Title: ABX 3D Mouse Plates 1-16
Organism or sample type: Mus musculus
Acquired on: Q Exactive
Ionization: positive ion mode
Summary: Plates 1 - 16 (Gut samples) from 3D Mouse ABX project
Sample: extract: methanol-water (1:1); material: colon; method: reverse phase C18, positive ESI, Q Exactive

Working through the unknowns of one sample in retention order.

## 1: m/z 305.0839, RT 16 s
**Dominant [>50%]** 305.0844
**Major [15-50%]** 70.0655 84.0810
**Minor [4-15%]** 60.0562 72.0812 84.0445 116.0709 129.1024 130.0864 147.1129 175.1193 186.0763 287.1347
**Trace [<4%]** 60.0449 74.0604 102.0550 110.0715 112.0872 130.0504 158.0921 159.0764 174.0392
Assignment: Small ions: 159.0764 C6H11N2O3+, 158.0921 C6H12N3O2+, 110.0715 C5H8N3+, 102.0550 C4H8NO2+, 84.0810 C5H10N+, 84.0445 C4H6NO+, 74.0604 C3H8NO+, 72.0812 C4H10N+, 70.0655 C4H8N+, 60.0449 C2H6NO+.

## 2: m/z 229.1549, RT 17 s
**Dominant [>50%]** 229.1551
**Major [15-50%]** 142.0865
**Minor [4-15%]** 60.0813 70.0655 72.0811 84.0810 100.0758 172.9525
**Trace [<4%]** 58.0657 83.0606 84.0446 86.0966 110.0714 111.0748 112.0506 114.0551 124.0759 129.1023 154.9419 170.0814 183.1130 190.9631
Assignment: Tentative composition C11H21N2O3+. Likely class: Carboxylic acids and derivatives.
Candidates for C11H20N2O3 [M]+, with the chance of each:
  Tmap, CC(C(=O)N1CCCC1C(=O)[O-])[N+](C)(C)C: 0.23
  other: 0.77
Peaks:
  58.0657 = C3H8N+
  60.0813 = C3H10N+
  70.0655 = C4H8N+
  72.0811 = C4H10N+
  83.0606 = C4H7N2+
  84.0446 = C4H6NO+
  84.0810 = C5H10N+
  86.0966 = C5H12N+
  100.0758 = C5H10NO+
  114.0551 = C5H8NO2+
  124.0759 = C7H10NO+
  142.0865 = C7H12NO2+
  170.0814 = C8H12NO3+
  183.1130 = C9H15N2O2+
  229.1551 = C11H21N2O3+ (precursor)

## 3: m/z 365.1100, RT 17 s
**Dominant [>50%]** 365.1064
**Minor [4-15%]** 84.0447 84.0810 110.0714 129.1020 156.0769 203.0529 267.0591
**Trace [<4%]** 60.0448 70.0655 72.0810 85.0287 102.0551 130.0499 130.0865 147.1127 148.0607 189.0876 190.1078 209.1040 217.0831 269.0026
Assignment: Small ions: 156.0769 C6H10N3O2+, 147.1127 C6H15N2O2+, 130.0865 C6H12NO2+, 130.0499 C5H8NO3+, 110.0714 C5H8N3+, 102.0551 C4H8NO2+, 85.0287 C4H5O2+, 84.0810 C5H10N+, 84.0447 C4H6NO+, 72.0810 C4H10N+, 70.0655 C4H8N+, 60.0448 C2H6NO+.

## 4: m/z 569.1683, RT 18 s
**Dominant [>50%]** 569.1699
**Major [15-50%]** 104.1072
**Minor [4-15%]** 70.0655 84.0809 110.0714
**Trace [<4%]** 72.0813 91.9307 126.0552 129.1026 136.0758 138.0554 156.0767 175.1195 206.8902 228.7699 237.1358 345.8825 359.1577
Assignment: Small ions: 156.0767 C6H10N3O2+, 138.0554 C7H8NO2+, 126.0552 C6H8NO2+, 110.0714 C5H8N3+, 104.1072 C5H14NO+, 84.0809 C5H10N+, 72.0813 C4H10N+, 70.0655 C4H8N+.

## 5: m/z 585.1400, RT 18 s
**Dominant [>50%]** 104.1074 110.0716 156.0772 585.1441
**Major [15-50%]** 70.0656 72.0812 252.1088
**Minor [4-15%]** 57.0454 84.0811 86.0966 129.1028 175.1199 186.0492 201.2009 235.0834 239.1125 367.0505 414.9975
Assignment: Small ions: 104.1074 C5H14NO+, 86.0966 C5H12N+, 84.0811 C5H10N+, 72.0812 C4H10N+, 70.0656 C4H8N+, 57.0454 C2H5N2+.

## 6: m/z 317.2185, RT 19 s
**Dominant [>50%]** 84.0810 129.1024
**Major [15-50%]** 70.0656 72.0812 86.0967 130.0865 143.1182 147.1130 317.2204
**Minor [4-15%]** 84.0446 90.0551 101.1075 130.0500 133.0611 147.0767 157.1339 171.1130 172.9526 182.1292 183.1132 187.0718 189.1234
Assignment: Tentatively isoleucylglycyllysine, CCC(C)C(N)C(=O)NCC(=O)NC(CCCCN)C(=O)O or a related isomer (C14H28N4O4, [M+H]+). Likely class: Polypeptides.
Candidates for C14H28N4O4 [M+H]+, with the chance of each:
  leucylglycyllysine, CC(C)CC(N)C(=O)NCC(=O)NC(CCCCN)C(=O)O: 0.09
  isoleucylglycyllysine, CCC(C)C(N)C(=O)NCC(=O)NC(CCCCN)C(=O)O: 0.07
  glycylisoleucyllysine, CCC(C)C(NC(=O)CN)C(=O)NC(CCCCN)C(=O)O: 0.04
  other: 0.80
Peaks:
  70.0656 = C4H8N+
  72.0812 = C4H10N+
  84.0446 = C4H6NO+
  84.0810 = C5H10N+
  86.0967 = C5H12N+
  90.0551 = C3H8NO2+
  101.1075 = C5H13N2+
  130.0500 = C5H8NO3+
  130.0865 = C6H12NO2+
  133.0611 = C4H9N2O3+
  143.1182 = C7H15N2O+
  147.0767 = C5H11N2O3+
  147.1130 = C6H15N2O2+
  157.1339 = C8H17N2O+
  171.1130 = C8H15N2O2+
  182.1292 = C9H16N3O+
  183.1132 = C9H15N2O2+
  187.0718 = C7H11N2O4+
  189.1234 = C8H17N2O3+
  317.2204 = C14H29N4O4+ (precursor)

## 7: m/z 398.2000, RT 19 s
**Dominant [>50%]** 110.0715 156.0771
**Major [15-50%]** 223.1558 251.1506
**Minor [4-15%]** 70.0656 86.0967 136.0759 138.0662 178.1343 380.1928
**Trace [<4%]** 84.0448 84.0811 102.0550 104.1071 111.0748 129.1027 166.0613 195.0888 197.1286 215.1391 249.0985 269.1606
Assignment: Small ions: 156.0771 C6H10N3O2+, 136.0759 C8H10NO+, 110.0715 C5H8N3+, 86.0967 C5H12N+, 70.0656 C4H8N+.

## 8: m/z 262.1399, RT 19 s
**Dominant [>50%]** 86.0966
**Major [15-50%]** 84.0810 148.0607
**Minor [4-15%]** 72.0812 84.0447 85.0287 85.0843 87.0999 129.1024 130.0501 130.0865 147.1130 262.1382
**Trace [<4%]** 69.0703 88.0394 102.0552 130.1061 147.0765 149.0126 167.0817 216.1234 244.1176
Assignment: Tentatively Alpha-Aspartyl-lysine, NCCCCC(NC(=O)C(N)CC(=O)O)C(=O)O or a related isomer (C10H19N3O5, [M+H]+). Likely class: Carboxylic acids and derivatives.
Candidates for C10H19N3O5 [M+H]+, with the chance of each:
  Alpha-Aspartyl-lysine, NCCCCC(NC(=O)C(N)CC(=O)O)C(=O)O: 0.36
  H-Lys-Asp-OH, NCCCCC(N)C(=O)NC(CC(=O)O)C(=O)O: 0.05
  other: 0.59
Peaks:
  72.0812 = C4H10N+
  84.0447 = C4H6NO+
  84.0810 = C5H10N+
  85.0287 = C4H5O2+
  86.0966 = C5H12N+
  130.0501 = C5H8NO3+
  130.0865 = C6H12NO2+
  147.1130 = C6H15N2O2+
  148.0607 = C5H10NO4+
  262.1382 = C10H20N3O5+ (precursor)
